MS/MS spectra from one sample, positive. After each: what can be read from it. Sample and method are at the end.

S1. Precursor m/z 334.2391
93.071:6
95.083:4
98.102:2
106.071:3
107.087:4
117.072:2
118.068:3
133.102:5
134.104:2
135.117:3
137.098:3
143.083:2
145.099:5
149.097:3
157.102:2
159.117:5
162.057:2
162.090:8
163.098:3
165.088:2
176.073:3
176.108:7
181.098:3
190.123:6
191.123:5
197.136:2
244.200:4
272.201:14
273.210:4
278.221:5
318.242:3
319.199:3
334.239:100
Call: Tentative composition C20H32NO3+. RT 4.4 min.

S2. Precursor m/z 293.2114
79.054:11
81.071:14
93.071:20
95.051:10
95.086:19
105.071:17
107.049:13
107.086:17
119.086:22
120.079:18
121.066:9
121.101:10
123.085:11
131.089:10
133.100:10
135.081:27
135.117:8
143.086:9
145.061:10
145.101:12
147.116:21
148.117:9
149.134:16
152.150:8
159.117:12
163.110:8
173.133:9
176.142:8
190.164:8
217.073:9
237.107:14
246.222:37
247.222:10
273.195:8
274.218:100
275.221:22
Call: Low-mass fragments fit 173.133 C13H17+, 159.117 C12H15+, 149.134 C11H17+, 145.101 C11H13+, 135.117 C10H15+, 121.101 C9H13+, 121.066 C8H9O+, 119.086 C9H11+, 107.086 C8H11+, 105.071 C8H9+, 95.086 C7H11+, 93.071 C7H9+, 81.071 C6H9+, 79.054 C6H7+. Formula: undetermined. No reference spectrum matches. RT 4.4 min.

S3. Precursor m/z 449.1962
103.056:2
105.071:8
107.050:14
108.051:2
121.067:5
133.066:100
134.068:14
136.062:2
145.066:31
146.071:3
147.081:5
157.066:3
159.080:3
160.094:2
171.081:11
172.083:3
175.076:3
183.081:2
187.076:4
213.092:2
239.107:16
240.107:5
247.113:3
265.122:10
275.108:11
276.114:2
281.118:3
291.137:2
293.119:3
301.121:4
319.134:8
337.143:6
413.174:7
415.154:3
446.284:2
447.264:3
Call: Likely formula C27H28O6 ([M+H]+, ion C27H29O6+). Estimated probability 0.87. RT 4.4 min.
Annotated peaks: m/z 105.071 C8H9+; m/z 107.050 C7H7O+; m/z 133.066 C9H9O+; m/z 145.066 C10H9O+; m/z 147.081 C10H11O+; m/z 171.081 C12H11O+; m/z 187.076 C12H11O2+; m/z 239.107 C16H15O2+; m/z 265.122 C18H17O2+; m/z 275.108 C19H15O2+; m/z 319.134 C21H19O3+; m/z 413.174 C27H25O4+ (loss of 2 H2O)

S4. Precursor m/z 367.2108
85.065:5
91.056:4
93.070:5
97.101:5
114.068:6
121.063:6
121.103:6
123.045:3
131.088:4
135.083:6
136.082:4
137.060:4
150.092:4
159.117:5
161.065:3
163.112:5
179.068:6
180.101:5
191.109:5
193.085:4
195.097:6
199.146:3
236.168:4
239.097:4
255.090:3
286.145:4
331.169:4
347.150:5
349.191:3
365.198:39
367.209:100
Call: Tentative composition C18H32NaO6+. A better scan would help confirm this. RT 4.4 min.

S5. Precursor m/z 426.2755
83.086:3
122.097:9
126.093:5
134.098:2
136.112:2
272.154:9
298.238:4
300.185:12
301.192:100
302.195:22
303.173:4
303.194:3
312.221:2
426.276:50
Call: Tentative composition C25H36N3O3+. Estimated probability 0.69. RT 4.5 min.
Annotated peaks: m/z 122.097 C8H12N+; m/z 126.093 C7H12NO+; m/z 298.238 C17H32NO3+; m/z 300.185 C18H24N2O2+•; m/z 301.192 C18H25N2O2+; m/z 426.276 C25H36N3O3+ precursor

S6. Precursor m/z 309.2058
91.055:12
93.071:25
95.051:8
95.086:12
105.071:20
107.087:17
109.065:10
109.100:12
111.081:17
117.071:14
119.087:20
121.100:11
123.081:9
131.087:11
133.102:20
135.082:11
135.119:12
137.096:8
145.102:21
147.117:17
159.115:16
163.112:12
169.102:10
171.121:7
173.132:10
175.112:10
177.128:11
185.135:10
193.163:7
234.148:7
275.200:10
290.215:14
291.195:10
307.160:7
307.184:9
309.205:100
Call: Precursor loses H2O to 291.195. Candidate ion formulas, none certain: C18H29O4+, score 0.81. Under C18H29O4+: fragment formulas: 291.195 C18H27O3+, 177.128 C12H17O+, 175.112 C12H15O+, 169.102 C13H13+, 163.112 C11H15O+, 147.117 C11H15+, 145.102 C11H13+, 137.096 C9H13O+, 133.102 C10H13+, 131.087 C10H11+, 123.081 C8H11O+, 119.087 C9H11+, 117.071 C9H9+, 111.081 C7H11O+, 109.065 C7H9O+, 107.087 C8H11+, 105.071 C8H9+, 95.086 C7H11+, 93.071 C7H9+, 91.055 C7H7+. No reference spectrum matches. RT 4.5 min.

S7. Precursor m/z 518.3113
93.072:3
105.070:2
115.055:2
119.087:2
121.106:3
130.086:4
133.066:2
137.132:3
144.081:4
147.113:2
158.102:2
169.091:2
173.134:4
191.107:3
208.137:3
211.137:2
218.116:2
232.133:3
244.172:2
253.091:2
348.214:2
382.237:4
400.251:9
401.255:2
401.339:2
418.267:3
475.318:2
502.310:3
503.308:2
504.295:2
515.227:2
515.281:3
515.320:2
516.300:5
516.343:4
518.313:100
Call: Low-mass fragments fit 173.134 C13H17+, 147.113 C6H15N2O2+, 144.081 C10H10N+, 119.087 C9H11+, 115.055 C9H7+, 105.070 C8H9+. Formula: undetermined. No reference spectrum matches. RT 4.6 min.

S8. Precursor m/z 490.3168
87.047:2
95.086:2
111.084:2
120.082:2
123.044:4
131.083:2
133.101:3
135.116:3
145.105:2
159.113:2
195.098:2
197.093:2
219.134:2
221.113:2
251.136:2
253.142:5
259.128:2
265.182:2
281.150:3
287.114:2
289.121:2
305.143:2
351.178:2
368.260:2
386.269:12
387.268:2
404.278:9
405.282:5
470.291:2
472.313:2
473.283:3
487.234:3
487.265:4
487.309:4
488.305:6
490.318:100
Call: Tentative composition C28H44NO6+. A better scan would help confirm this. RT 4.8 min.

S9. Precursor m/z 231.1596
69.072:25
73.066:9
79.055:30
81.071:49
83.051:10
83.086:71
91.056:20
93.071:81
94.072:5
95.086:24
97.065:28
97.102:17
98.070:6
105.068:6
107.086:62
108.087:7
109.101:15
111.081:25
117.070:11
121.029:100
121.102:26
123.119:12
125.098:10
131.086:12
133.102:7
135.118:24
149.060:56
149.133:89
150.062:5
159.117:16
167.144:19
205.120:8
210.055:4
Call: The ion is C12H23O4+. Estimated probability 1.00. RT 4.8 min.
Annotated peaks: m/z 73.066 C4H9O+; m/z 79.055 C6H7+; m/z 81.071 C6H9+; m/z 83.086 C6H11+; m/z 91.056 C7H7+; m/z 93.071 C7H9+; m/z 95.086 C7H11+; m/z 97.065 C6H9O+; m/z 97.102 C7H13+; m/z 107.086 C8H11+; m/z 109.101 C8H13+; m/z 111.081 C7H11O+; m/z 117.070 C9H9+; m/z 121.102 C9H13+; m/z 131.086 C10H11+; m/z 133.102 C10H13+ (loss of C2H10O4); m/z 135.118 C10H15+ (loss of C2H8O4); m/z 149.133 C11H17+ (loss of CH6O4); m/z 159.117 C12H15+ (loss of H8O4); m/z 167.144 C11H19O+ (loss of CH2O2 + H2O)

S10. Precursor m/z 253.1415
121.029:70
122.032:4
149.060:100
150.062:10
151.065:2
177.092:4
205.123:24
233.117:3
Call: The ion is C12H22NaO4+. Another ion of the same compound would help confirm this. RT 4.8 min.

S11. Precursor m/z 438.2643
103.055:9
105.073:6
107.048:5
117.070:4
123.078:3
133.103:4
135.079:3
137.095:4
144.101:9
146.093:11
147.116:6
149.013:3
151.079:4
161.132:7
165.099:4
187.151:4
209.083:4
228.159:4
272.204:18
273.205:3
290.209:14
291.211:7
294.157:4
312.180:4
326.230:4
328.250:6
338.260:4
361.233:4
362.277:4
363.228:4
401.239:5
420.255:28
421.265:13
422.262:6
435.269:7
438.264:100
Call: Tentative composition C27H36NO4+. Estimated probability 0.55. RT 5.0 min.
Annotated peaks: m/z 103.055 C8H7+; m/z 117.070 C9H9+; m/z 133.103 C10H13+; m/z 161.132 C12H17+; m/z 209.083 C11H13O4+; m/z 228.159 C12H22NO3+; m/z 272.204 C18H26NO+; m/z 291.211 C22H27+; m/z 338.260 C24H34O+•; m/z 401.239 C27H31NO2+•; m/z 420.255 C27H34NO3+ (loss of H2O); m/z 421.265 C27H35NO3+•; m/z 438.264 C27H36NO4+ precursor

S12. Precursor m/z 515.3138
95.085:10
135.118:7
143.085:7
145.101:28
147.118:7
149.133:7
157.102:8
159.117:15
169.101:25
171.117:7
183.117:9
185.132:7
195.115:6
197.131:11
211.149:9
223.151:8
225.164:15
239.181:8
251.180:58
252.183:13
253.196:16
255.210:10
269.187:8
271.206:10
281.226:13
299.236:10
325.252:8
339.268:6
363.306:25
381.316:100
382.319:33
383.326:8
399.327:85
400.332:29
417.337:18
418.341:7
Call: Tentative composition C27H48O7P+. RT 5.1 min.

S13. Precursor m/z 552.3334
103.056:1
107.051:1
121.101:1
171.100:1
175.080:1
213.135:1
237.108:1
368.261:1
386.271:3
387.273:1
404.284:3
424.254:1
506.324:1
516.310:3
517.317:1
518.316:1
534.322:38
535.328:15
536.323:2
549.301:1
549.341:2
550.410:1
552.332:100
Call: Tentative composition C33H46NO6+. Estimated probability 0.82. RT 5.2 min.
Annotated peaks: m/z 386.271 C24H36NO3+; m/z 404.284 C24H38NO4+; m/z 516.310 C33H42NO4+ (loss of 2 H2O); m/z 534.322 C33H44NO5+ (loss of H2O); m/z 552.332 C33H46NO6+ precursor

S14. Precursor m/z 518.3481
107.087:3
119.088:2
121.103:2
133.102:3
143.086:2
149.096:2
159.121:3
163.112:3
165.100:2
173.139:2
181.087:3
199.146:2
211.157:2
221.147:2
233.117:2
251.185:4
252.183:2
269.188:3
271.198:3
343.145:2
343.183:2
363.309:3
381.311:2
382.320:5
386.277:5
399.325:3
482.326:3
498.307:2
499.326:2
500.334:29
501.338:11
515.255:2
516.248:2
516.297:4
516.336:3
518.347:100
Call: Tentative composition C30H48NO6+. A better scan would help confirm this. RT 5.2 min.

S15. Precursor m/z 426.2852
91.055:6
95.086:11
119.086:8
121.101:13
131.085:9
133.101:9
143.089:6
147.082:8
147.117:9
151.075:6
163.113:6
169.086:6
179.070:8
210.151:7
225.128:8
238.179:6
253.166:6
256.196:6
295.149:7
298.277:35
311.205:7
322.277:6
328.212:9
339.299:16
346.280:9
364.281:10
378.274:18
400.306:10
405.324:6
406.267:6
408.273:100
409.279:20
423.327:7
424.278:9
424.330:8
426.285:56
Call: Tentative composition C23H40NO6+. A better scan would help confirm this. RT 5.2 min.

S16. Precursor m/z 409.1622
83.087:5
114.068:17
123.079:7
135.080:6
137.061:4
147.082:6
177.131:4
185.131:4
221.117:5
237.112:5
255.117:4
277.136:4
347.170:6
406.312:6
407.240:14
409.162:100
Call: Likely formula C22H26O6 ([M+Na]+, ion C22H26NaO6+). Another ion of the same compound would help confirm this. Estimated probability 0.72. RT 5.3 min.
Annotated peaks: m/z 83.087 C6H11+; m/z 123.079 C6H12NaO+; m/z 135.080 C9H11O+; m/z 137.061 C8H9O2+; m/z 147.082 C10H11O+; m/z 409.162 C22H26NaO6+ precursor

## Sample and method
Organism or sample type: Ceratotherium simum simum
Instrument: maXis
Preparation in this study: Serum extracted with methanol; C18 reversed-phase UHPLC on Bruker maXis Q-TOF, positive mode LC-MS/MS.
Material: serum
Extract: methanol
Data set: SD Zoo - Rhino serum - 2020
